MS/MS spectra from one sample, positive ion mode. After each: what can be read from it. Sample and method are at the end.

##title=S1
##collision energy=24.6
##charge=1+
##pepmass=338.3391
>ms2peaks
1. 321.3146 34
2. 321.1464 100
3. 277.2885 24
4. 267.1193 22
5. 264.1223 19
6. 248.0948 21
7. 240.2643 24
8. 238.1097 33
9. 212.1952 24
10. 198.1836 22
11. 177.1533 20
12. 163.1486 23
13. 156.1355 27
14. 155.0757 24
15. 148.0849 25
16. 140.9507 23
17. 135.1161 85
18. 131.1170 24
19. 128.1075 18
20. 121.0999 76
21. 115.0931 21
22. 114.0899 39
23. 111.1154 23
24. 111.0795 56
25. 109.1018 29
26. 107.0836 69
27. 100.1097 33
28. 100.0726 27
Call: The ion is C22H44NO+. This scan alone may not settle the call. Observed at 19.9 min.

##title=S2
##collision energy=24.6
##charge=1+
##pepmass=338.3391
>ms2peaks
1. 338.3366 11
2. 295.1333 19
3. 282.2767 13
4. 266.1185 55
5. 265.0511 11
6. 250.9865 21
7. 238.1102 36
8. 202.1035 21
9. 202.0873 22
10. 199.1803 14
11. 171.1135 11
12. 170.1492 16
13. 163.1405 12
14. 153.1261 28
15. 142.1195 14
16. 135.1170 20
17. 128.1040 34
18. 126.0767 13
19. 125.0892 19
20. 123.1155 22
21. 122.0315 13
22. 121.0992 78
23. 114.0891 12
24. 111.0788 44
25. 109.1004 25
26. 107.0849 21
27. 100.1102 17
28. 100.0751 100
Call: Best ion formula, uncertain: C22H44NO+. Observed at 19.8 min.
Peaks:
  338.3366 C22H44NO+ precursor
  282.2767 C18H36NO+ loss of C4H8
  153.1261 C10H17O+
  123.1155 C9H15+
  121.0992 C9H13+
  114.0891 C6H12NO+
  111.0788 C7H11O+
  109.1004 C8H13+
  107.0849 C8H11+
  100.1102 C6H14N+
  100.0751 C5H10NO+

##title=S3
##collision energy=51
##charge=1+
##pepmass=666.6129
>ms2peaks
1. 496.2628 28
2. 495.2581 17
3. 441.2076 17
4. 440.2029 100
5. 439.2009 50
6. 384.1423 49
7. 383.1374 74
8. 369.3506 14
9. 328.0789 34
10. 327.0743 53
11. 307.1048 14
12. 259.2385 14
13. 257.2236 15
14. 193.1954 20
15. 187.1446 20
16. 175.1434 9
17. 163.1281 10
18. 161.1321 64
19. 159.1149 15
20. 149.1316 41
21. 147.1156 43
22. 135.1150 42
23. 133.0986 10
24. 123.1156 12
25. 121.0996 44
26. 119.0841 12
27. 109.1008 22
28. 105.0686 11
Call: Best ion formula, uncertain: C45H80NO2+. Much of the strong signal is not assigned to this ion. Observed at 20.0 min.

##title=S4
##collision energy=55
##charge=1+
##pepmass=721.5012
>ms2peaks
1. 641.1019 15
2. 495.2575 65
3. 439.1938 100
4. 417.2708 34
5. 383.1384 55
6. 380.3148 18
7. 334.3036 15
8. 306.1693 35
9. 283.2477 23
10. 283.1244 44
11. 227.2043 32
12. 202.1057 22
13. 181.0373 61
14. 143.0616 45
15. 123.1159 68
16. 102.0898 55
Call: Low-mass fragments fit 123.1159 C9H15+, 102.0898 C5H12NO+. Observed at 19.8 min.

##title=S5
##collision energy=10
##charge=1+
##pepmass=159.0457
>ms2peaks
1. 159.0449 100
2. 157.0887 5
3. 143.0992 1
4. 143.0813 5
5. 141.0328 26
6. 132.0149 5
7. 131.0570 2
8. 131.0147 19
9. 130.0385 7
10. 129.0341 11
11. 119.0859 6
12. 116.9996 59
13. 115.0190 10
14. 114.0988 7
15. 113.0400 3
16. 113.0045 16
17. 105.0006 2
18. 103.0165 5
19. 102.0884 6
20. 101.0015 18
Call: Mass differences fit C2H4 to 131.0147, CH2O to 129.0341, C3H6 to 116.9996, C2H6O to 113.0045. Observed at 20.0 min.

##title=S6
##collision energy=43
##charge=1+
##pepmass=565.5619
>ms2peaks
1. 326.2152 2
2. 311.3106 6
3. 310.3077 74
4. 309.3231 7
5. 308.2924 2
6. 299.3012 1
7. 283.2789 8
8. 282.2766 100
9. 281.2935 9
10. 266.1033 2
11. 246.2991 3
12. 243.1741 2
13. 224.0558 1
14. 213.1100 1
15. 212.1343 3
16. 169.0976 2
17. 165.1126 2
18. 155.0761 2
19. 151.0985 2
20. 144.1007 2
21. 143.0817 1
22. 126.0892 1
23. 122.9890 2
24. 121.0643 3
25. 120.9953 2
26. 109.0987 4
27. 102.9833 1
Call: [M+H]+ of C36H72N2O2; probably N-[2-(hexadecanoylamino)ethyl]octadecanamide, CCCCCCCCCCCCCCCCCC(=O)NCCNC(=O)CCCCCCCCCCCCCCC or a near isomer. Observed at 19.9 min.
Ranked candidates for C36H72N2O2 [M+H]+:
  N-[2-(hexadecanoylamino)ethyl]octadecanamide, CCCCCCCCCCCCCCCCCC(=O)NCCNC(=O)CCCCCCCCCCCCCCC, p=72%
  something else, p=28%
Peaks:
  310.3077 C20H40NO+
  309.3231 C20H41N2+
  282.2766 C18H36NO+

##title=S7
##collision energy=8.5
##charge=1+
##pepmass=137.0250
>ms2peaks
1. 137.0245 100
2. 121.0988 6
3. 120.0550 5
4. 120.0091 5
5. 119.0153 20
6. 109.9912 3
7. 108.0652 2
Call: Best ion formula, uncertain: C4H9O3S+. Observed at 20.0 min.

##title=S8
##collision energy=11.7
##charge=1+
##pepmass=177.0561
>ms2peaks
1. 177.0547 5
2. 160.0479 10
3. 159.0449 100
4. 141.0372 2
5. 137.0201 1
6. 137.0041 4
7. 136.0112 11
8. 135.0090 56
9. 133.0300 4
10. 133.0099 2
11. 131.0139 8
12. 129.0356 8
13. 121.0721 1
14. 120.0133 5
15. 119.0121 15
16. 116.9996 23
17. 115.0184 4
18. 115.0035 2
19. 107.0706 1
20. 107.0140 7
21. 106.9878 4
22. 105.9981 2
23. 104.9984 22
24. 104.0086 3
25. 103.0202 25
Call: Probably not a sample metabolite as such: aluminium adduct ion, AlC5H12NO4+. Observed at 19.8 min.

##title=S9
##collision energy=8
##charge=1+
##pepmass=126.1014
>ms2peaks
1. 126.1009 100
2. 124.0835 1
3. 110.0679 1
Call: Best ion formula, uncertain: C6H12N3+. This scan alone may not settle the call. Observed at 20.0 min.

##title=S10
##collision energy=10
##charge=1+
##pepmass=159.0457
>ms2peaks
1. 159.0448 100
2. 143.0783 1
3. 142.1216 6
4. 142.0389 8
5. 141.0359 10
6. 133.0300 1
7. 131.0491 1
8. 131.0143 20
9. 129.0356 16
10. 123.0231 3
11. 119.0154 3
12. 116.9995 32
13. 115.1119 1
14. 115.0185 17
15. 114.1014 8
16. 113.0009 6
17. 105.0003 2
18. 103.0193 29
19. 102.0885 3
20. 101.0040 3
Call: Mass differences fit H2O to 141.0359, C2H4 to 131.0143, CH2O to 129.0356, C3H6 to 116.9995. Observed at 19.9 min.

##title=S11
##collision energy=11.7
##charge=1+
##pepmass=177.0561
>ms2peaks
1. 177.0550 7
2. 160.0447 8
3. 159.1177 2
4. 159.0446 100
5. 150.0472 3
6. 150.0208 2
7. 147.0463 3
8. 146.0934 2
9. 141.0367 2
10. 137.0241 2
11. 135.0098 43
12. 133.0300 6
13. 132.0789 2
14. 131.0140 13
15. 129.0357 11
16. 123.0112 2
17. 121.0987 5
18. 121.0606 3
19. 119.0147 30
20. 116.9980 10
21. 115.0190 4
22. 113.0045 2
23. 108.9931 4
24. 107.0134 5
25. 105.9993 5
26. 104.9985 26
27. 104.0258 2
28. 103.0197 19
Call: Probably not a sample metabolite as such: aluminium adduct ion, AlC5H12NO4+. Observed at 19.9 min.

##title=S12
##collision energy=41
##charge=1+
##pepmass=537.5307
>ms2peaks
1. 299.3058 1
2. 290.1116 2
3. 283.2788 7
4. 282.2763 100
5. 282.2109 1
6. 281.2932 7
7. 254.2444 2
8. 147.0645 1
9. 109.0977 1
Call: Tentatively N-[2-(hexadecanoylamino)ethyl]hexadecanamide, CCCCCCCCCCCCCCCC(=O)NCCNC(=O)CCCCCCCCCCCCCCC or a related isomer (C34H68N2O2, [M+H]+). Class: Fatty Acyls. Observed at 19.9 min.
Ranked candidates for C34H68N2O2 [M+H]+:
  N-[2-(hexadecanoylamino)ethyl]hexadecanamide, CCCCCCCCCCCCCCCC(=O)NCCNC(=O)CCCCCCCCCCCCCCC, p=67%
  something else, p=33%
Peaks:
  282.2763 C18H36NO+

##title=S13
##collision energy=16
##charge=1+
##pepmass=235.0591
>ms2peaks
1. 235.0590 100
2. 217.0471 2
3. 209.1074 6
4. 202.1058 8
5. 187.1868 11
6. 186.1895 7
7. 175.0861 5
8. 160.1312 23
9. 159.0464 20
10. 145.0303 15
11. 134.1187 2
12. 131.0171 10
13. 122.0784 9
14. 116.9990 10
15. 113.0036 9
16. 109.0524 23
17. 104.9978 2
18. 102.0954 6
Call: Mass differences fit H2O to 217.0471. Observed at 19.9 min.

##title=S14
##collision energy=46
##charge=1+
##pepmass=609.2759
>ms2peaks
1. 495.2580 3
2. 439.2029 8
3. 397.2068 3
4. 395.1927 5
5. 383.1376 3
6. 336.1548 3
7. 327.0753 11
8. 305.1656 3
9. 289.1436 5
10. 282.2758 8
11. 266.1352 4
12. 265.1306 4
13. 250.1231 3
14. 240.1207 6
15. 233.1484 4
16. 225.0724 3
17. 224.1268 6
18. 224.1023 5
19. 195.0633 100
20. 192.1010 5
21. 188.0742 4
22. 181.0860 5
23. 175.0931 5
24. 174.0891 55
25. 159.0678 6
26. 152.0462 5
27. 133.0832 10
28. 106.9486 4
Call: [M+H]+ of C33H40N2O9, probably Reserpine, COC(=O)C1C2CC3c4[nH]c5cc(OC)ccc5c4CCN3CC2CC(OC(=O)c2cc(OC)c(OC)c(OC)c2)C1OC. Observed at 20.0 min.
Ranked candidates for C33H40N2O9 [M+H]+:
  Reserpine, COC(=O)C1C2CC3c4[nH]c5cc(OC)ccc5c4CCN3CC2CC(OC(=O)c2cc(OC)c(OC)c(OC)c2)C1OC, p=73%
  Methoserpidine, COC(=O)C1C2CC3c4[nH]c5ccc(OC)cc5c4CCN3CC2CC(OC(=O)c2cc(OC)c(OC)c(OC)c2)C1OC, p=19%
  something else, p=8%
Peaks:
  439.2029 C21H31N2O8+
  395.1927 C23H27N2O4+
  265.1306 C17H17N2O+
  240.1207 C12H18NO4+
  195.0633 C10H11O4+ (piece *C(=O)c1cc(OC)c(OC)c(OC)c1)
  174.0891 C11H12NO+

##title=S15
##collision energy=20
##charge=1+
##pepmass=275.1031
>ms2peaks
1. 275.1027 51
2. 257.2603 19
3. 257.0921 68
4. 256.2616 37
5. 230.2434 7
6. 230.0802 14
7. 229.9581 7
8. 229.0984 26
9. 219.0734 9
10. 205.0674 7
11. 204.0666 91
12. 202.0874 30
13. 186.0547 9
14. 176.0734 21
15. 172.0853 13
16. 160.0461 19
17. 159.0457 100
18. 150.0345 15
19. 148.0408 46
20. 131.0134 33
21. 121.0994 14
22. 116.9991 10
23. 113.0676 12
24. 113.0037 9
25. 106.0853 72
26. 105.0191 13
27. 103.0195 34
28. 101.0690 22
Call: Mass differences fit H2O to 257.0921, CH3NO to 230.0802, CH2O2 to 229.0984. Candidate ion formulas, none certain: C11H19N2O4S+ (55% of fragment height). If right, neutral C11H18N2O4S, [M+H]+. Under C11H19N2O4S+: main product ions: 257.0921 C11H17N2O3S+, 229.0984 C10H17N2O2S+, 204.0666 C8H14NO3S+, 202.0874 C9H16NO2S+, 159.0457 C7H11O2S+, 148.0408 C5H10NO2S+, 121.0994 C9H13+, 116.9991 C4H5O2S+, 113.0037 C5H5OS+, 106.0853 C4H12NO2+, 103.0195 C4H7OS+, 101.0690 C4H9N2O+. Observed at 19.9 min.

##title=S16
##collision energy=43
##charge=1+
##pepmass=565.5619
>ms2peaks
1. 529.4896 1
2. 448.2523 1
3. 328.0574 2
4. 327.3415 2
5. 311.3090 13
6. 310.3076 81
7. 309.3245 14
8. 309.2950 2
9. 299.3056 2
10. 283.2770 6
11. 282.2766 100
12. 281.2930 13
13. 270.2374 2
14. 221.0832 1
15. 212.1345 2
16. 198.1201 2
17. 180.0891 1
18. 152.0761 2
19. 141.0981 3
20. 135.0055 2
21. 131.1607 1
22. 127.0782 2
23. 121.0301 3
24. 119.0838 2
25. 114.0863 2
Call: [M+H]+ of C36H72N2O2; probably N-[2-(hexadecanoylamino)ethyl]octadecanamide, CCCCCCCCCCCCCCCCCC(=O)NCCNC(=O)CCCCCCCCCCCCCCC or a near isomer. Observed at 19.8 min.
Ranked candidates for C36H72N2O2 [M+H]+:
  N-[2-(hexadecanoylamino)ethyl]octadecanamide, CCCCCCCCCCCCCCCCCC(=O)NCCNC(=O)CCCCCCCCCCCCCCC, p=72%
  something else, p=28%
Peaks:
  310.3076 C20H40NO+
  282.2766 C18H36NO+
  281.2930 C18H37N2+

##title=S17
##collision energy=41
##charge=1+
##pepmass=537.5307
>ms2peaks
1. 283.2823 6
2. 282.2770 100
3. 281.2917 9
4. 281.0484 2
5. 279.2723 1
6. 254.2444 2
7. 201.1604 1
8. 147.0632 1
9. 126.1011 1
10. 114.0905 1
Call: Tentatively N-[2-(hexadecanoylamino)ethyl]hexadecanamide, CCCCCCCCCCCCCCCC(=O)NCCNC(=O)CCCCCCCCCCCCCCC or a related isomer (C34H68N2O2, [M+H]+). Class: Fatty Acyls. Observed at 19.7 min.
Ranked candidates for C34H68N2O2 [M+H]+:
  N-[2-(hexadecanoylamino)ethyl]hexadecanamide, CCCCCCCCCCCCCCCC(=O)NCCNC(=O)CCCCCCCCCCCCCCC, p=66%
  something else, p=34%
Peaks:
  282.2770 C18H36NO+
  281.2917 C18H37N2+

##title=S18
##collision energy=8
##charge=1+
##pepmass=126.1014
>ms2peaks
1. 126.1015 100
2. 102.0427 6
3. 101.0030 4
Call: Best ion formula, uncertain: C6H12N3+. This scan alone may not settle the call. Observed at 19.8 min.

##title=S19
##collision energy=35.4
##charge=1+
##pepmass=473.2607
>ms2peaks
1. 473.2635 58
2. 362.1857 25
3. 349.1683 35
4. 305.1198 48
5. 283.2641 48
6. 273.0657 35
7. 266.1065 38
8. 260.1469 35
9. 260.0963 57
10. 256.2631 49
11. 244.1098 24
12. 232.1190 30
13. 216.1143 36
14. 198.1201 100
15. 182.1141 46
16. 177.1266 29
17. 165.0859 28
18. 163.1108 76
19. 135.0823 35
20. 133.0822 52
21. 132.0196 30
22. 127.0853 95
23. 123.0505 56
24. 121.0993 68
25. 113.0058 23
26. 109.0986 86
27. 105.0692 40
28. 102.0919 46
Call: Low-mass fragments fit 127.0853 C6H11N2O+, 105.0692 C8H9+. Observed at 19.8 min.

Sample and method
Sample origin: Homo sapiens
Instrument: Agilent 6550 QTOF
Method: HILIC positive mode
Clinical group: unexplained infertility
Material: follicular fluid
Sample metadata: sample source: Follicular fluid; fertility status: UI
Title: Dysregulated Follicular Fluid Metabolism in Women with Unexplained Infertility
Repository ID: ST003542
